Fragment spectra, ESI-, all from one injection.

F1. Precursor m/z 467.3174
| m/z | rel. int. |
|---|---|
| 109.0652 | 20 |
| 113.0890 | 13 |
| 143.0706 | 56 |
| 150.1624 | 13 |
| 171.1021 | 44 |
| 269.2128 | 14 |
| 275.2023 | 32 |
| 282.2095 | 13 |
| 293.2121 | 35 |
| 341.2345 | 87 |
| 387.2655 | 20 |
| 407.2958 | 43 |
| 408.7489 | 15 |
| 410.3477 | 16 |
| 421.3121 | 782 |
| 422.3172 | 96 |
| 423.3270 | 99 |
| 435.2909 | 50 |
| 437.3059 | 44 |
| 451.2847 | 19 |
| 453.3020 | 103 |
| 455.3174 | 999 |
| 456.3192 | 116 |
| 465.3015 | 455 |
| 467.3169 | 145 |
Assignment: Best ion formula, uncertain: C30H43O4-. Collision energy 27.5.
Peak formulas, by exact mass: 143.0706 C7H11O3-; 171.1021 C9H15O3-; 407.2958 C28H39O2- loss of C2H4O2; 421.3121 C29H41O2- loss of CH2O2; 423.3270 C29H43O2- loss of CO2; 435.2909 C29H39O3- loss of CH4O; 437.3059 C29H41O3- loss of CH2O; 453.3020 C29H41O4- loss of CH2; 467.3169 C30H43O4- (precursor)

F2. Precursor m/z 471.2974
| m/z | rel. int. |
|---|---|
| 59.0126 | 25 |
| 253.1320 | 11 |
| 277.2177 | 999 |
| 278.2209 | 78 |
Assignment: Likely formula C25H44O8 ([M-H]-, ion C25H43O8-). Collision energy 27.5.
Peak formulas, by exact mass: 277.2177 C18H29O2- loss of C7H14O6

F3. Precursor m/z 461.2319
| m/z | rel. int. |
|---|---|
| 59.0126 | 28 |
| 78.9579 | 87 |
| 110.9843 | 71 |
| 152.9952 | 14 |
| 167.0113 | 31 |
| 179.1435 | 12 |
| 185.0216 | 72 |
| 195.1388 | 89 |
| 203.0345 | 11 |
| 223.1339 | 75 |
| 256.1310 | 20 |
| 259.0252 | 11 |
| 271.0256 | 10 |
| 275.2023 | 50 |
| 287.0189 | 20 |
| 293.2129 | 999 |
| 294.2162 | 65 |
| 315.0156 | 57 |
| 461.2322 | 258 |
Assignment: Likely formula C22H39O8P ([M-H]-, ion C22H38O8P-). Class: Glycerophospholipids. Collision energy 27.5.
Structure candidates for C22H39O8P [M-H]-, most likely first: CCC=CCC1OC1CC=CCCCCCCCC(=O)OCC(O)COP(=O)(O)OC (in silico) 0.15; CCCCCC(=O)C=CC=CCCCCCCCC(=O)OCC(O)COP(=O)(O)OC (in silico) 0.07; other 0.78
Peak formulas, by exact mass: 185.0216 C4H10O6P-; 195.1388 C12H19O2-; 223.1339 C13H19O3-; 275.2023 C18H27O2- loss of C4H11O6P; 293.2129 C18H29O3- loss of C4H9O5P; 461.2322 C22H38O8P- (precursor)

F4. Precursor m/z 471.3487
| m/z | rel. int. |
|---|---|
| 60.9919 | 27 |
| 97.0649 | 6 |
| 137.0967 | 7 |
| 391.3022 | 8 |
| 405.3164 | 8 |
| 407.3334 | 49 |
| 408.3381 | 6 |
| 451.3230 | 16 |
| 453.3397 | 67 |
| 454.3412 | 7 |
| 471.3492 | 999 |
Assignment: Ion formula C30H47O4-; adduct and structure open. Collision energy 27.5.

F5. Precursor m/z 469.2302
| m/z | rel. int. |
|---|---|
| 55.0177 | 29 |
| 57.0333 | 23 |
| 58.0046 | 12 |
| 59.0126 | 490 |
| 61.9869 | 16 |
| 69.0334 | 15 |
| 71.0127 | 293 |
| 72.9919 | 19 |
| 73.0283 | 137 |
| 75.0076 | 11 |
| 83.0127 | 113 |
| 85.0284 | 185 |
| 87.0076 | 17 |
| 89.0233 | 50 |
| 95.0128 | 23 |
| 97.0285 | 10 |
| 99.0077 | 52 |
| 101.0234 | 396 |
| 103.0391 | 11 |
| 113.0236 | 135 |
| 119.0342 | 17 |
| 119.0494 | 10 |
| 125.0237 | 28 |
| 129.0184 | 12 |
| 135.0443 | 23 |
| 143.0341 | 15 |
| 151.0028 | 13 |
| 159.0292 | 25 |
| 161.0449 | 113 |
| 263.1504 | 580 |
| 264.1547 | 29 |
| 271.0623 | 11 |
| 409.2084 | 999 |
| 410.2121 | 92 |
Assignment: Tentative formulas, best first: C21H33N4O8- (score 0.09, explains 89%). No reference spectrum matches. Collision energy 27.5.

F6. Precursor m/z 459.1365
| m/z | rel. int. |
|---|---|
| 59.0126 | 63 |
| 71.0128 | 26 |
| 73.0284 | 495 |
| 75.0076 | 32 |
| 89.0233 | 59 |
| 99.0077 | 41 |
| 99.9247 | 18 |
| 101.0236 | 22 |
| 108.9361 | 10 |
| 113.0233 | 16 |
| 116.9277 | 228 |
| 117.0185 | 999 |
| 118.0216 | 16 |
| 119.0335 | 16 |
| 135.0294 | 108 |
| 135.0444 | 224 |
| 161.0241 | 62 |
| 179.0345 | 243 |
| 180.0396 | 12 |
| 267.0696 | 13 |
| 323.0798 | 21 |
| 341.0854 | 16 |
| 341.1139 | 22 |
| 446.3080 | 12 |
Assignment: Tentative formulas, best first: C17H23N4O11- (score 0.37, explains 79%). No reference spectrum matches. Collision energy 27.5.

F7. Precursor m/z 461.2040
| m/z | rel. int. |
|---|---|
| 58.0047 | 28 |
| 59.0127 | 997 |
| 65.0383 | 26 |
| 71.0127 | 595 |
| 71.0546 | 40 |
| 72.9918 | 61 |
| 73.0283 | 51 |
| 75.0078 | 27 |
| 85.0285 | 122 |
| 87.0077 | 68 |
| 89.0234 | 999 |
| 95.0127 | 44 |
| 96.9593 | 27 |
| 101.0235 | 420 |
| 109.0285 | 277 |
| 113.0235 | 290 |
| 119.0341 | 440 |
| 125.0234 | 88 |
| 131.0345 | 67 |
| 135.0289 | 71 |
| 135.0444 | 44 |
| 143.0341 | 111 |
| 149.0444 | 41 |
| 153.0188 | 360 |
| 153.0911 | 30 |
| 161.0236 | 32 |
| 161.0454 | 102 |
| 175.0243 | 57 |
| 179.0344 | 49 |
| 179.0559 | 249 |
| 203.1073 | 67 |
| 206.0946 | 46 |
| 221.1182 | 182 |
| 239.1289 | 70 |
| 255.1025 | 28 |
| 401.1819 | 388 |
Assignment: Tentative formulas, best first: C22H29N4O7- (score 0.35, explains 94%). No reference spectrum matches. Collision energy 27.5.

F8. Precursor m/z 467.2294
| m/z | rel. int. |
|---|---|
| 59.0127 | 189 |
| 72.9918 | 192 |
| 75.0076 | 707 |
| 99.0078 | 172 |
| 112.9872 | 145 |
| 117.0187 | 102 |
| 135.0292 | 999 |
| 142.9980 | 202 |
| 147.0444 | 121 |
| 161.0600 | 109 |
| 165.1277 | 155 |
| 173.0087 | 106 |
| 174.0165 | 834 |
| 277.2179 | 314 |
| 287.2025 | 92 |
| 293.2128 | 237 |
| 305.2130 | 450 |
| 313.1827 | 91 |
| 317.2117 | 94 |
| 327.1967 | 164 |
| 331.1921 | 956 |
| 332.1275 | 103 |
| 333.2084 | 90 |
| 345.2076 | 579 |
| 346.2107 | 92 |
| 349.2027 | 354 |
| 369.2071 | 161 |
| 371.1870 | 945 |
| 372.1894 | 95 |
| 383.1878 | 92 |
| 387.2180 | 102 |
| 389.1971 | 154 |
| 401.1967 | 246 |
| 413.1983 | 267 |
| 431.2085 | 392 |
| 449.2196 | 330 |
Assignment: Likely formula C24H36O9 ([M-H]-, ion C24H35O9-). Collision energy 27.5.
Peak formulas, by exact mass: 112.9872 C4HO4-; 117.0187 C4H5O4-; 135.0292 C4H7O5-; 142.9980 C5H3O5-; 147.0444 C9H7O2-; 161.0600 C10H9O2-; 165.1277 C11H17O-; 173.0087 C6H5O6-; 174.0165 C6H6O6-•; 277.2179 C18H29O2- loss of C6H6O7; 287.2025 C19H27O2- loss of C5H8O7; 293.2128 C18H29O3- loss of C6H6O6; 305.2130 C19H29O3- loss of C5H6O6; 317.2117 C20H29O3- loss of C4H6O6; 327.1967 C21H27O3- loss of C3H8O6; 331.1921 C20H27O4- loss of C4H8O5; 332.1275 C18H20O6-•; 333.2084 C20H29O4- loss of C4H6O5; 345.2076 C21H29O4- loss of C3H6O5; 349.2027 C20H29O5- loss of C4H6O4; 369.2071 C23H29O4- loss of CH6O5; 371.1870 C22H27O5- loss of C2H8O4; 383.1878 C23H27O5- loss of CH8O4; 387.2180 C23H31O5- loss of CH4O4; 389.1971 C22H29O6- loss of C2H6O3; 401.1967 C23H29O6- loss of CH6O3; 413.1983 C24H29O6- loss of 3 H2O; 431.2085 C24H31O7- loss of 2 H2O; 449.2196 C24H33O8- loss of H2O

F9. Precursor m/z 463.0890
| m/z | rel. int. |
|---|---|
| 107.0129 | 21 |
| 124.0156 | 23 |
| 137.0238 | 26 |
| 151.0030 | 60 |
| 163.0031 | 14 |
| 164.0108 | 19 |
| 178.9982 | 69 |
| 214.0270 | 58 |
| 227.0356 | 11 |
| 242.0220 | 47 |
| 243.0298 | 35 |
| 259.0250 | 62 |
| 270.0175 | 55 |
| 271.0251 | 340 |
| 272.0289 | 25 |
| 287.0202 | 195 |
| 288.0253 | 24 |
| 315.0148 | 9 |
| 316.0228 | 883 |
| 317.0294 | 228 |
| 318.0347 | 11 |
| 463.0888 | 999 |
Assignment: [M-H]- of C21H20O12; a weak lead is COc1cc(-c2oc3cc(O)cc(O)c3c(=O)c2OC2OCC(O)C(O)C2O)cc(O)c1O or something close to it. Class: Flavonoids. Collision energy 27.5.
Peak formulas, by exact mass: 259.0250 C13H7O6-; 316.0228 C15H8O8-•; 317.0294 C15H9O8- loss of C6H10O4; 463.0888 C21H19O12- (precursor)

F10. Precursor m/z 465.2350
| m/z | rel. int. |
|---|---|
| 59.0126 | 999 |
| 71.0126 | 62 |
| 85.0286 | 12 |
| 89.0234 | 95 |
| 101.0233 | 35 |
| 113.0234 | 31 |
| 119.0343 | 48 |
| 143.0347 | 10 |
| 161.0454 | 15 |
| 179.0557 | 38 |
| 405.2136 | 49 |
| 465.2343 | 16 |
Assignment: Tentative formulas, best first: C22H33N4O7- (score 0.20, explains 100%). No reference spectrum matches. Collision energy 27.5.

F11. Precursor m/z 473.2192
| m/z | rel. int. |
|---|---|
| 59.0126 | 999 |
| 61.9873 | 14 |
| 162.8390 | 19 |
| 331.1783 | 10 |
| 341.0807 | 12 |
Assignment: Tentative formulas, best first: C27H29N4O4- (score 0.14, explains 83%). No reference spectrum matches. Collision energy 27.5.

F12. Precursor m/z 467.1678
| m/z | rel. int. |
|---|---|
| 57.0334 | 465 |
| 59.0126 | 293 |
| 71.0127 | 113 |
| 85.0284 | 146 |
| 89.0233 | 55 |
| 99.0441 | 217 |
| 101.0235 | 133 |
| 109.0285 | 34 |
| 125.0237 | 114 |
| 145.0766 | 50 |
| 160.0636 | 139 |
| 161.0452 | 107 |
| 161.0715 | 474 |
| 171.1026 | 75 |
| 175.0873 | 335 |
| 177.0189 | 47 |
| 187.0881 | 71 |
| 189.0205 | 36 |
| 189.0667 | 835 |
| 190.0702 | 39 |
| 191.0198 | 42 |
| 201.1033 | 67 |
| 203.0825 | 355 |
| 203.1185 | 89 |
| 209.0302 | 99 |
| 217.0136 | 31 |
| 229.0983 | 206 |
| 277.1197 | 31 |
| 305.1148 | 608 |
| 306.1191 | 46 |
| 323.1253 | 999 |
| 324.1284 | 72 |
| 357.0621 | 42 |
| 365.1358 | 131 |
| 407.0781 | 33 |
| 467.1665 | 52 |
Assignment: Best ion formula, uncertain: C21H27N2O10-. Collision energy 27.5.
Peak formulas, by exact mass: 101.0235 C4H5O3-; 125.0237 C6H5O3-; 145.0766 C9H9N2-; 160.0636 C9H8N2O-•; 161.0452 C6H9O5-; 161.0715 C9H9N2O-; 171.1026 C9H15O3-; 175.0873 C10H11N2O-; 177.0189 C9H5O4-; 187.0881 C11H11N2O-; 189.0667 C10H9N2O2-; 191.0198 C6H7O7-; 201.1033 C12H13N2O-; 203.0825 C11H11N2O2-; 203.1185 C12H15N2O-; 209.0302 C6H9O8-; 229.0983 C13H13N2O2-; 305.1148 C15H17N2O5- loss of C6H10O5; 323.1253 C15H19N2O6- loss of C6H8O4; 357.0621 C18H13O8- loss of C3H14N2O2; 365.1358 C17H21N2O7- loss of C4H6O3; 467.1665 C21H27N2O10- (precursor)

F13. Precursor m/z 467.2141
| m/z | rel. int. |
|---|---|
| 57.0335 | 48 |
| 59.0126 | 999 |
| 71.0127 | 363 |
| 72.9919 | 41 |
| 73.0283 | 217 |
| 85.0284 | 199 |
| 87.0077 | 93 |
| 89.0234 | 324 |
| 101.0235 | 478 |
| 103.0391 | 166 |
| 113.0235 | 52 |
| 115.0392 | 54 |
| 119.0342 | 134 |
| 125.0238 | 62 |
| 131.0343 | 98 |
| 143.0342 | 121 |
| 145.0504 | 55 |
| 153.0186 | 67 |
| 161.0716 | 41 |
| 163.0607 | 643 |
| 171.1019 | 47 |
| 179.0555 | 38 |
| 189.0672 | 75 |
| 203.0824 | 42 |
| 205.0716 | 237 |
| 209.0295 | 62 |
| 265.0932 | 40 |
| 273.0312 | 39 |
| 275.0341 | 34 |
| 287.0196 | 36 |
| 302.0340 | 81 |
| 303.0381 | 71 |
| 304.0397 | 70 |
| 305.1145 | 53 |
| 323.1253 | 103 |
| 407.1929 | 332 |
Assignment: Mass differences fit C2H4O2 to 407.1929. Tentative formulas, best first: C21H31N4O8- (score 0.13, explains 91%). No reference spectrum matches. Collision energy 27.5.

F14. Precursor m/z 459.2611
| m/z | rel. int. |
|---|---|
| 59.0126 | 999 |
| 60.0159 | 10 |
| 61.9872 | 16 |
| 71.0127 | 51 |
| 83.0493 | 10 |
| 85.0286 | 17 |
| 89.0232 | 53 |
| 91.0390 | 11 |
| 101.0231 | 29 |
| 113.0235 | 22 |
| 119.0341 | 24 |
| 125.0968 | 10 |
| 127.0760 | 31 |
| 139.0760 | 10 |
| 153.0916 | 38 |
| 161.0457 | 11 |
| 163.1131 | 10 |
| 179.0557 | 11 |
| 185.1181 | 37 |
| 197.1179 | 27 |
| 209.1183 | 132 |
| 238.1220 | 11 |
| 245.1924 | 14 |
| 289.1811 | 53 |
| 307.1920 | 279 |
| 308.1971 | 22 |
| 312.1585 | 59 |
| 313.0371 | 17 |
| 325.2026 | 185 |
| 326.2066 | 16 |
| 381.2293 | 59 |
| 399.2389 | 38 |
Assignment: Tentative formulas, best first: C24H35N4O5- (score 0.32, explains 94%). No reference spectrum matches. Collision energy 27.5.

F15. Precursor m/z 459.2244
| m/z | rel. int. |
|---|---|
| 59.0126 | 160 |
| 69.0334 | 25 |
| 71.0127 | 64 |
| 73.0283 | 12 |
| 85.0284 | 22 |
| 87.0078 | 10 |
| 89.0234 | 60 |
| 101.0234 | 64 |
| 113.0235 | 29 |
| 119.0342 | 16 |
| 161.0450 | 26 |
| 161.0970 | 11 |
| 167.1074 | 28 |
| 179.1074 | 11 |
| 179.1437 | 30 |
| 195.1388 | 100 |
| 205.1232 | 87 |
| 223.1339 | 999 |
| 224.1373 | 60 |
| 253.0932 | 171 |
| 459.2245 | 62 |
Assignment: Likely formula C22H36O10 ([M-H]-, ion C22H35O10-). Collision energy 27.5.
Peak formulas, by exact mass: 195.1388 C12H19O2-; 205.1232 C13H17O2-; 223.1339 C13H19O3-; 253.0932 C9H17O8-; 459.2245 C22H35O10- (precursor)

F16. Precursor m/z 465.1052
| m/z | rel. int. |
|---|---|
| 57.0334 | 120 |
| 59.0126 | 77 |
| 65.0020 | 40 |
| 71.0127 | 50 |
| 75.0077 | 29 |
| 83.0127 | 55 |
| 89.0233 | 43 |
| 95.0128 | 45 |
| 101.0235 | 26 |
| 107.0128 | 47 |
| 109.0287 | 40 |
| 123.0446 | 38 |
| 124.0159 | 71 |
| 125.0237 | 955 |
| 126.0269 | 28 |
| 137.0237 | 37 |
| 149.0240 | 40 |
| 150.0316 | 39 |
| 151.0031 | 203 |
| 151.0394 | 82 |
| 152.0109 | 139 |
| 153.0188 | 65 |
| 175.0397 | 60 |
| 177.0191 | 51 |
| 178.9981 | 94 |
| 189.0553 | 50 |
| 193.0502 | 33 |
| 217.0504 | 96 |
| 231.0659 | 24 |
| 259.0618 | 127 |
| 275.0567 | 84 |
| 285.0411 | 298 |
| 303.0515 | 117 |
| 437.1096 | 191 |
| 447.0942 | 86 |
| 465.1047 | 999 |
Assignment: [M-H]- of C21H22O12; probably O=C1c2c(O)cc(O)cc2OC(c2ccc(O)c(OC3OC(CO)C(O)C(O)C3O)c2)C1O or a near isomer. Collision energy 27.5.
Peak formulas, by exact mass: 109.0287 C6H5O2-; 125.0237 C6H5O3-; 149.0240 C8H5O3-; 151.0394 C8H7O3-; 152.0109 C7H4O4-•; 153.0188 C7H5O4-; 175.0397 C10H7O3-; 177.0191 C9H5O4-; 189.0553 C11H9O3-; 217.0504 C12H9O4-; 259.0618 C14H11O5-; 275.0567 C14H11O6- loss of C7H10O6; 285.0411 C15H9O6- loss of C6H12O6; 303.0515 C15H11O7- loss of C6H10O5; 437.1096 C20H21O11- loss of CO; 447.0942 C21H19O11- loss of H2O; 465.1047 C21H21O12- (precursor)
